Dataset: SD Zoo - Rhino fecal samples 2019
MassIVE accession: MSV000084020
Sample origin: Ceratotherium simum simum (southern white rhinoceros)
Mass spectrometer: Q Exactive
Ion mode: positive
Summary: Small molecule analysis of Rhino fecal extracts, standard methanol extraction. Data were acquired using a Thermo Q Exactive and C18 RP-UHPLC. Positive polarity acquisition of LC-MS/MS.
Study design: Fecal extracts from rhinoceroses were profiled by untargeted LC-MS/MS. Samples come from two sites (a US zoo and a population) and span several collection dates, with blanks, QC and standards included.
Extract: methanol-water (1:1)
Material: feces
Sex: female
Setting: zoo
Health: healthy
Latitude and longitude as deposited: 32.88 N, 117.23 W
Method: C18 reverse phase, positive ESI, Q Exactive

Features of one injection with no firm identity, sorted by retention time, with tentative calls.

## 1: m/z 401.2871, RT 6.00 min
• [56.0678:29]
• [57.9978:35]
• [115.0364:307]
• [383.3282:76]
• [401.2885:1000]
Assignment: Likely formula C20H42O6 ([M+Na]+, ion C20H42NaO6+). This scan alone may not settle the call. Confidence 0.80.
Fragment ions: 115.0364 = C3H8NaO3+; 401.2885 = C20H42NaO6+ (precursor)

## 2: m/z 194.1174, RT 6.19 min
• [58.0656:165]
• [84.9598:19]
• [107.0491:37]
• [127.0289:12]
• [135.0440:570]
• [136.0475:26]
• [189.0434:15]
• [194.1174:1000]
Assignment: [M]+ of C11H16NO2; best candidate, uncertain: (4-carboxyphenyl)methyl-trimethylazanium, C[N+](C)(C)Cc1ccc(C(=O)O)cc1. Confidence 0.57.
Structure candidates for C11H16NO2 [M]+, most likely first: 0.57 (4-carboxyphenyl)methyl-trimethylazanium, C[N+](C)(C)Cc1ccc(C(=O)O)cc1; 0.06 (3-carboxyphenyl)methyl-trimethylazanium, C[N+](C)(C)Cc1cccc(C(=O)O)c1; 0.37 other
Fragment ions: 58.0656 = C3H8N+; 107.0491 = C7H7O+ (loss of C4H9NO); 135.0440 = C8H7O2+ (loss of C3H9N); 194.1174 = C11H16NO2+ (precursor)

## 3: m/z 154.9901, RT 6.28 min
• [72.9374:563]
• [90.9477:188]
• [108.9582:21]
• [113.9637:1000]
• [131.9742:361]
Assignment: Likely inorganic or metal-containing ion. Confidence 0.80.

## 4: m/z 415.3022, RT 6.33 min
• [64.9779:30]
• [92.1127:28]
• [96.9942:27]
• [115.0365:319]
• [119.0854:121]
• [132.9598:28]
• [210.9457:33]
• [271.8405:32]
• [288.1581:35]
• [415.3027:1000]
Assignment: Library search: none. Formula: undetermined. Fragments with one fitting formula: 119.0854 C9H11+.

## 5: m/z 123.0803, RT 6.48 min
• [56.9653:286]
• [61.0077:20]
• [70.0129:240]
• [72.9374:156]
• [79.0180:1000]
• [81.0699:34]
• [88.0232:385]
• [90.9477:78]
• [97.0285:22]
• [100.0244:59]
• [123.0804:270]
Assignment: Likely formula C8H10O ([M+H]+, ion C8H11O+).

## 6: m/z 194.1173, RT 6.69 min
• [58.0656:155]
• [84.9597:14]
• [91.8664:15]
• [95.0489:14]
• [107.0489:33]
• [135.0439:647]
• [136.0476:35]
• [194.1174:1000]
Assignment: [M]+ of C11H16NO2; best candidate, uncertain: (4-carboxyphenyl)methyl-trimethylazanium, C[N+](C)(C)Cc1ccc(C(=O)O)cc1. Confidence 0.57.
Structure candidates for C11H16NO2 [M]+, most likely first: 0.57 (4-carboxyphenyl)methyl-trimethylazanium, C[N+](C)(C)Cc1ccc(C(=O)O)cc1; 0.06 (3-carboxyphenyl)methyl-trimethylazanium, C[N+](C)(C)Cc1cccc(C(=O)O)c1; 0.37 other
Fragment ions: 58.0656 = C3H8N+; 107.0489 = C7H7O+ (loss of C4H9NO); 135.0439 = C8H7O2+ (loss of C3H9N); 194.1174 = C11H16NO2+ (precursor)

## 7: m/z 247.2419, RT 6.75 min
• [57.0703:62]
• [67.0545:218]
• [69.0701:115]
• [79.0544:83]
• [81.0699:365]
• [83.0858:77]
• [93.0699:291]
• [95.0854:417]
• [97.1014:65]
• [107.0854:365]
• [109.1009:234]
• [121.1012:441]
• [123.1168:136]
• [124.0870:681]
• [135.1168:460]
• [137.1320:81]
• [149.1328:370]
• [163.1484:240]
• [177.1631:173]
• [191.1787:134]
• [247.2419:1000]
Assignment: The ion is C18H31+. Confidence 1.00.
Fragment ions: 57.0703 = C4H9+; 67.0545 = C5H7+; 69.0701 = C5H9+; 79.0544 = C6H7+; 81.0699 = C6H9+; 83.0858 = C6H11+; 93.0699 = C7H9+; 95.0854 = C7H11+; 97.1014 = C7H13+; 107.0854 = C8H11+; 109.1009 = C8H13+; 121.1012 = C9H13+; 123.1168 = C9H15+; 135.1168 = C10H15+; 137.1320 = C10H17+; 149.1328 = C11H17+ (loss of C7H14); 163.1484 = C12H19+ (loss of C6H12); 177.1631 = C13H21+ (loss of C5H10); 191.1787 = C14H23+ (loss of C4H8); 247.2419 = C18H31+ (precursor)

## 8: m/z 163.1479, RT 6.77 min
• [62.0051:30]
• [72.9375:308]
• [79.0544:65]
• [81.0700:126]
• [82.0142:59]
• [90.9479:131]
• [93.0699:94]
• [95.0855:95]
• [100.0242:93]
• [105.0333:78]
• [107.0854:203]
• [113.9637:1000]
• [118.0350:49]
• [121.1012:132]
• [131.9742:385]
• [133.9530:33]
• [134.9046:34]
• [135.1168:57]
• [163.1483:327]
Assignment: The ion is C12H19+. This scan alone may not settle the call. Much of the strong signal is not assigned to this ion.
